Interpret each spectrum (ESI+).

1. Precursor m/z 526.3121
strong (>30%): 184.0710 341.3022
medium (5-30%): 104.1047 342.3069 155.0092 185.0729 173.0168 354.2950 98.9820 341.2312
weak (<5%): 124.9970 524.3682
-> Best ion formula, uncertain: C24H49NO9P+. A better scan would help confirm this. Elutes at 6.5 min.

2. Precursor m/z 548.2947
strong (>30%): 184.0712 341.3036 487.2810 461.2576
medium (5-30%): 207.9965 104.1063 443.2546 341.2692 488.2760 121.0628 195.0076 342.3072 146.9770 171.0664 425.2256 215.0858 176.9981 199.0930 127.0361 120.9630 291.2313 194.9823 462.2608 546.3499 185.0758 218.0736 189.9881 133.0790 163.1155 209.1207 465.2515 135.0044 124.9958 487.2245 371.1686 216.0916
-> Best ion formula, uncertain: C24H48NNaO9P+. Likely class: Glycerophospholipids. Confidence 0.76. Elutes at 6.5 min.
Assigned peaks: m/z 104.1063 C5H14NO+ | m/z 121.0628 C6H10NaO+ | m/z 127.0361 C4H8NaO3+ | m/z 189.9881 C3H6NNaO5P+ | m/z 199.0930 C8H16NaO4+ | m/z 207.9965 C3H8NNaO6P+ | m/z 215.0858 C17H11+ | m/z 291.2313 C19H31O2+ | m/z 341.2692 C20H37O4+ | m/z 341.3036 C21H41O3+ | m/z 425.2256 C17H39NaO8P+ | m/z 487.2810 C23H45NaO7P+ (CH3NO2 lost)

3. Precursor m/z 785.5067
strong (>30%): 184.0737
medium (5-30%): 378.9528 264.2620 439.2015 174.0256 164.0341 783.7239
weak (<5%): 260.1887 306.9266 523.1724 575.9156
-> Tentatively the lipid PS 35:5 (C41H70NO10P, [M+NH4]+). Confidence 0.65. Elutes at 6.6 min.
Assigned peaks: m/z 164.0341 C8H6NO3+ | m/z 184.0737 C5H15NO4P+ | m/z 439.2015 C21H32N2O6P+

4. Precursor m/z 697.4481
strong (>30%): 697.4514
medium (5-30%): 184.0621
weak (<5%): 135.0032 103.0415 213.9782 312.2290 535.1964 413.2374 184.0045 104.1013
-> Best ion formula, uncertain: C36H66NaO11+. This ion alone may not settle the call. Elutes at 6.7 min.

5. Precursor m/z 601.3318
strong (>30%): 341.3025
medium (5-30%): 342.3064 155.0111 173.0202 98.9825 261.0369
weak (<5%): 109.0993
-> Likely the lipid LPI 18:0 (C27H53O12P, [M+H]+). Confidence 0.78. Elutes at 6.7 min.
Assigned peaks: m/z 155.0111 C3H8O5P+ | m/z 173.0202 C3H10O6P+ | m/z 261.0369 C6H14O9P+ | m/z 341.3025 C21H41O3+

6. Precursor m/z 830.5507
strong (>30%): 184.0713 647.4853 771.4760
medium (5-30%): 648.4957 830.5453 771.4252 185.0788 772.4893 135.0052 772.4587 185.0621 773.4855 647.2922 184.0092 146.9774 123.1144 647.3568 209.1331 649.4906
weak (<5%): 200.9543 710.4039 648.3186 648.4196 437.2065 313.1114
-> Best ion formula, uncertain: C42H82NNaO11P+. Confidence 0.81. Elutes at 6.8 min.
Assigned peaks: m/z 135.0052 C5H4NaO3+ | m/z 184.0092 C3H6NO8+ | m/z 185.0788 C7H14NaO4+ | m/z 200.9543 C4H3NaO6P+ | m/z 209.1331 C16H17+ | m/z 647.3568 C30H57NaO11P+ | m/z 771.4760 C39H73NaO11P+ (C3H9N lost) | m/z 830.5453 precursor

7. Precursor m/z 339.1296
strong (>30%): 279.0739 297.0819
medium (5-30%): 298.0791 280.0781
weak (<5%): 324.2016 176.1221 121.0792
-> Best ion formula, uncertain: C17H18F3N2O2+. Confidence 0.65. Elutes at 7.0 min.
Assigned peaks: m/z 279.0739 C14H10F3N2O+ (C3H8O lost) | m/z 297.0819 C14H12F3N2O2+ (C3H6 lost)
Structure candidates for C17H17F3N2O2 [M+H]+, most likely first: Cc1c(Nc2ncccc2C(=O)OC(C)C)cccc1C(F)(F)F 0.23 | none of these 0.77

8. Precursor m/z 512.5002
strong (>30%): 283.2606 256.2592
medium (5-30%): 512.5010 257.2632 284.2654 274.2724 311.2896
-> Ion formula C32H66NO3+; adduct and structure open. A better scan would help confirm this. Much of the strong signal is not assigned to this ion. Elutes at 7.5 min.

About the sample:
Source given for the study: animalia
Acquired on: maXis
Preparation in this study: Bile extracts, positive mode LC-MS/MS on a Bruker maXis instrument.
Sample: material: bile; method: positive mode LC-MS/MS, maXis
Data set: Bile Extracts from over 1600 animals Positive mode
Keywords: Bile Acids, Animals, Bile Salts
